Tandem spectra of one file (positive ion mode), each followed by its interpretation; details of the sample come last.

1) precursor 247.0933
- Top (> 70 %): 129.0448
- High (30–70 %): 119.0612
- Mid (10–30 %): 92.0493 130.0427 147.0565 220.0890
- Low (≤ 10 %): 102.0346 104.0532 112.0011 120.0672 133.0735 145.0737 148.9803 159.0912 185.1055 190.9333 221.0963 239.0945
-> Low-mass fragments fit 112.0011 C4H2NO3+. Retention 311 s.

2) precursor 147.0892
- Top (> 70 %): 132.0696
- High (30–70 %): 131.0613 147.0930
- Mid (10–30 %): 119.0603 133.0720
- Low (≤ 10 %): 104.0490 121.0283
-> [M+H]+ of C9H10N2; best candidate, uncertain: 2-Ethylbenzimidazole, CCc1nc2ccccc2[nH]1. Retention 314 s.
Assigned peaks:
  119.0603 C7H7N2+ (C2H4 lost)
  147.0930 C9H11N2+ (precursor)
Candidates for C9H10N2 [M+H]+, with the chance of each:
  64% 2-Ethylbenzimidazole, CCc1nc2ccccc2[nH]1
  36% none of these

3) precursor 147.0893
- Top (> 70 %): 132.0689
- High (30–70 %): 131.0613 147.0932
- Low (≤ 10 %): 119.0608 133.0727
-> [M+H]+ of C9H10N2; best candidate, uncertain: 2-Ethylbenzimidazole, CCc1nc2ccccc2[nH]1. This scan alone may not settle the call. Retention 371 s.
Assigned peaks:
  119.0608 C7H7N2+ (C2H4 lost)
  147.0932 C9H11N2+ (precursor)
Candidates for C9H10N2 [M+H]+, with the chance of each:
  55% 2-Ethylbenzimidazole, CCc1nc2ccccc2[nH]1
  45% none of these

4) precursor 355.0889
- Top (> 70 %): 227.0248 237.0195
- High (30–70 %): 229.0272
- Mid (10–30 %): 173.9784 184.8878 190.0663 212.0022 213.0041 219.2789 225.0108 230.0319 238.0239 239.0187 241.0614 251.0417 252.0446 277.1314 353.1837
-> Formula candidates: C11H20N2O9P+ (score 0.20, explains 80%); C16H14F3N2O4+ (score 0.12, explains 81%). Retention 556 s.

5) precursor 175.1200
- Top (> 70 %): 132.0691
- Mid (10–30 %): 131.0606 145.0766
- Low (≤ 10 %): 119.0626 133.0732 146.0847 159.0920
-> [M+H]+ of C11H14N2; best candidate, uncertain: 2-Butyl-1H-benzimidazole, CCCCc1nc2ccccc2[nH]1. This scan alone may not settle the call. Retention 327 s.
Assigned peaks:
  159.0920 C10H11N2+ (CH4 lost)
Candidates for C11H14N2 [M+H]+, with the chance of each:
  68% 2-Butyl-1H-benzimidazole, CCCCc1nc2ccccc2[nH]1
  32% none of these

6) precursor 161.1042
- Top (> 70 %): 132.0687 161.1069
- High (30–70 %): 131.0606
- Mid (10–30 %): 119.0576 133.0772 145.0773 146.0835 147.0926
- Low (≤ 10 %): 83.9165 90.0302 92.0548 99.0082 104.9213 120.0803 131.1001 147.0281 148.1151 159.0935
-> Mass differences fit C3H6 to 119.0576. Retention 570 s.

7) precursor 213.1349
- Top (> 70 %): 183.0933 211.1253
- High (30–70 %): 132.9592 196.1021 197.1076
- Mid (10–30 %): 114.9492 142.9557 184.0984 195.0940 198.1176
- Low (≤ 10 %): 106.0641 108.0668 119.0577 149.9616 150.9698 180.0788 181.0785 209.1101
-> C14H17N2+; most likely C14H16N2 as [M+H]+. No structure assigned. Some main peaks are unassigned, so the spectrum may be mixed. Retention 318 s.

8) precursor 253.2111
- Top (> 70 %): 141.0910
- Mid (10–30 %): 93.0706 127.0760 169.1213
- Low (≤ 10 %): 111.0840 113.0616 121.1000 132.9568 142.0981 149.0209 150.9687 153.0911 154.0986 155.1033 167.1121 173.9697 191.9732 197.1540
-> Unassigned. Retention 376 s.

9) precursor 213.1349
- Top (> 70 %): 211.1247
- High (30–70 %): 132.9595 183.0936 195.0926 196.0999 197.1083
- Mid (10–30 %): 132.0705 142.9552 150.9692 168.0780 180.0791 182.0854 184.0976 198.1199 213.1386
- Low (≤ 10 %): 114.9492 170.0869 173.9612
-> C14H17N2+; most likely C14H16N2 as [M+H]+. No structure assigned. Retention 320 s.

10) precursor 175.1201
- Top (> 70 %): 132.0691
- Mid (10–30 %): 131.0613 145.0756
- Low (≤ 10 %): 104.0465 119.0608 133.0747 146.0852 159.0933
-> [M+H]+ of C11H14N2, probably 2-Butyl-1H-benzimidazole, CCCCc1nc2ccccc2[nH]1. Class: Benzimidazoles. Retention 391 s.
Assigned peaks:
  119.0608 C7H7N2+ (piece *c1nc2ccccc2[nH]1)
Candidates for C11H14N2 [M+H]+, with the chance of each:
  81% 2-Butyl-1H-benzimidazole, CCCCc1nc2ccccc2[nH]1
  19% none of these

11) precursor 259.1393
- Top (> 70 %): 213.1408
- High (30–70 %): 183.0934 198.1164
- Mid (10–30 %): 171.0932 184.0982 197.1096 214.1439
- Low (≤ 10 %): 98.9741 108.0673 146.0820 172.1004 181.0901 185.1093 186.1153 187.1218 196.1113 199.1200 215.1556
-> Likely calcium adduct ion: CaC12H27OS+. Retention 319 s.

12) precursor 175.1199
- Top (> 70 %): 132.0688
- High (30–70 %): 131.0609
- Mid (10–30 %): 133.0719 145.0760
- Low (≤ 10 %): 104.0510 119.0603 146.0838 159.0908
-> [M+H]+ of C11H14N2, probably 2-Butyl-1H-benzimidazole, CCCCc1nc2ccccc2[nH]1. Class: Benzimidazoles. Retention 329 s.
Assigned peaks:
  119.0603 C7H7N2+ (piece *c1nc2ccccc2[nH]1)
  159.0908 C10H11N2+ (CH4 lost)
Candidates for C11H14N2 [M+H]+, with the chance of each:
  81% 2-Butyl-1H-benzimidazole, CCCCc1nc2ccccc2[nH]1
  19% none of these

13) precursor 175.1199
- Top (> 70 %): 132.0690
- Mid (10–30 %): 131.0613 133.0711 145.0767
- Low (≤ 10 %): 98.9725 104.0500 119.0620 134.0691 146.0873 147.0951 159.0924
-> [M+H]+ of C11H14N2, probably 2-Butyl-1H-benzimidazole, CCCCc1nc2ccccc2[nH]1. Class: Benzimidazoles. Retention 389 s.
Assigned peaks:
  119.0620 C7H7N2+ (piece *c1nc2ccccc2[nH]1)
Candidates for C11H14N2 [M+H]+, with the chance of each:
  81% 2-Butyl-1H-benzimidazole, CCCCc1nc2ccccc2[nH]1
  19% none of these

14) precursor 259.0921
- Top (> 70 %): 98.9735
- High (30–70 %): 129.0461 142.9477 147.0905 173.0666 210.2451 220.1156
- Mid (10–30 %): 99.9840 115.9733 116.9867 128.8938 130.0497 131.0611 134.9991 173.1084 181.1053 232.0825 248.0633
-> Mass differences fit HCN to 232.0825, C5H7NO3 to 130.0497. Retention 405 s.

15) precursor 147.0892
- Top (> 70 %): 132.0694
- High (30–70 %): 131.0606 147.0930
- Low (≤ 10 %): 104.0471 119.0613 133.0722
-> [M+H]+ of C9H10N2; best candidate, uncertain: 2-Ethylbenzimidazole, CCc1nc2ccccc2[nH]1. This scan alone may not settle the call. Retention 369 s.
Assigned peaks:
  119.0613 C7H7N2+ (C2H4 lost)
  147.0930 C9H11N2+ (precursor)
Candidates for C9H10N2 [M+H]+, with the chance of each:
  57% 2-Ethylbenzimidazole, CCc1nc2ccccc2[nH]1
  43% none of these

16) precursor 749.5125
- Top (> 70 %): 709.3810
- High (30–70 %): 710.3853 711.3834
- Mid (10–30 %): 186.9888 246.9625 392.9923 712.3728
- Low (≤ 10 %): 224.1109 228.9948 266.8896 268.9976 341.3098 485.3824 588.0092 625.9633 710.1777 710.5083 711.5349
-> Best ion formula, uncertain: C38H73N2O12+. Some main peaks are unassigned, so the spectrum may be mixed. Retention 571 s.

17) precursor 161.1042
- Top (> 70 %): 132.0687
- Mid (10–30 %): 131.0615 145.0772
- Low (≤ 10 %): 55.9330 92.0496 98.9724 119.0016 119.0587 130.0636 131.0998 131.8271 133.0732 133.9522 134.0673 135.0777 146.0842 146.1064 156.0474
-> [M+H]+ of C10H12N2, probably 2-propyl-1H-benzimidazole, CCCc1nc2ccccc2[nH]1. Retention 402 s.
Assigned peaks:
  92.0496 C6H6N+ (C4H7N lost)
  119.0587 C7H7N2+ (C3H6 lost)
  130.0636 C9H8N+ (CH5N lost)
Candidates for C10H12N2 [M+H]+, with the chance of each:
  79% 2-propyl-1H-benzimidazole, CCCc1nc2ccccc2[nH]1
  21% none of these

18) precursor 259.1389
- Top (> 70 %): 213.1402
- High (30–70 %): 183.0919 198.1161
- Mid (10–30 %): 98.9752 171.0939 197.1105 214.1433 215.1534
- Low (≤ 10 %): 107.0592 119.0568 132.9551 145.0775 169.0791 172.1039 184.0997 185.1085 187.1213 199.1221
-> Likely calcium adduct ion: CaC12H27OS+. Retention 320 s.

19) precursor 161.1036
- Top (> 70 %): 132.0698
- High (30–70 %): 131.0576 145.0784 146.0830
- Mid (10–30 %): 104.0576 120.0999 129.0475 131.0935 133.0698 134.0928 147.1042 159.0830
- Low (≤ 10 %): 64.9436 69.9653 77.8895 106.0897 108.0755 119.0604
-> Mass differences fit HCN to 134.0928, CH2O to 131.0935. Retention 568 s.

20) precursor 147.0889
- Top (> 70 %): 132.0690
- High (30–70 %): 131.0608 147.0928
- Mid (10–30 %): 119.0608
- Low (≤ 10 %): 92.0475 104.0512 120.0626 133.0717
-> [M+H]+ of C9H10N2; best candidate, uncertain: 2-Ethylbenzimidazole, CCc1nc2ccccc2[nH]1. Retention 493 s.
Assigned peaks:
  119.0608 C7H7N2+ (C2H4 lost)
  147.0928 C9H11N2+ (precursor)
Candidates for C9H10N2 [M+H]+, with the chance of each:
  64% 2-Ethylbenzimidazole, CCc1nc2ccccc2[nH]1
  36% none of these

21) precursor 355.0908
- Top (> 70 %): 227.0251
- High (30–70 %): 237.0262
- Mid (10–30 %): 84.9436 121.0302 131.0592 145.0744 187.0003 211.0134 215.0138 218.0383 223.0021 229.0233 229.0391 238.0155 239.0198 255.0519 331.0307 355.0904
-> Formula candidates: C18H15N2O6+ (score 0.29, explains 88%). Retention 554 s.

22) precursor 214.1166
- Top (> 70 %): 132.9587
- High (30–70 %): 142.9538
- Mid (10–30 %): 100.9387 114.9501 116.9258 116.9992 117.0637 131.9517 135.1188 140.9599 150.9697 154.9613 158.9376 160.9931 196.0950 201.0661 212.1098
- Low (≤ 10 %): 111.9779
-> Best ion formula, uncertain: C12H17NNaO+. This ion alone may not settle the call. Some main peaks are unassigned, so the spectrum may be mixed. Retention 311 s.

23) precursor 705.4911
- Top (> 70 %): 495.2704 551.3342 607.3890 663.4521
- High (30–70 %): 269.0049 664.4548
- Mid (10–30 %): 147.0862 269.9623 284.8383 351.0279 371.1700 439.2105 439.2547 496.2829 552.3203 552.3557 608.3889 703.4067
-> Mass differences fit C3H6 to 663.4521. Retention 573 s.

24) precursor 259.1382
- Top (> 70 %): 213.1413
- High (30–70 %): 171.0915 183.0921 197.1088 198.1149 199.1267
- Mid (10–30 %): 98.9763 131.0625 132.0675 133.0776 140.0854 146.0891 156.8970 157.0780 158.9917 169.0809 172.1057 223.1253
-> Not annotated. Retention 321 s.

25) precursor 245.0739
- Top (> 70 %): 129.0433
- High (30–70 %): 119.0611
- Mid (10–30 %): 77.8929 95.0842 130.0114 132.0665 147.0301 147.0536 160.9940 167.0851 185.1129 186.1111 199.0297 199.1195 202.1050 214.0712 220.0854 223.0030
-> Formula candidates: C13H13N2OS+ (score 0.27, explains 42%). Retention 314 s.

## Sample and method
MS platform: impact
Preparation in this study: Sea surface water extracted on C18 or carbon solid phase; aerosol collected as sea spray; injections of 5-20 uL; reversed-phase LC on Bruker maXis Impact QTOF.
Study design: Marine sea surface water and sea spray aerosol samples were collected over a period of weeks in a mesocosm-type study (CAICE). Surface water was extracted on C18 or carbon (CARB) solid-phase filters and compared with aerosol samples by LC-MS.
Run details: extract: aerosol headspace collection; material: sea spray aerosol; method: injection 5 uL
Study: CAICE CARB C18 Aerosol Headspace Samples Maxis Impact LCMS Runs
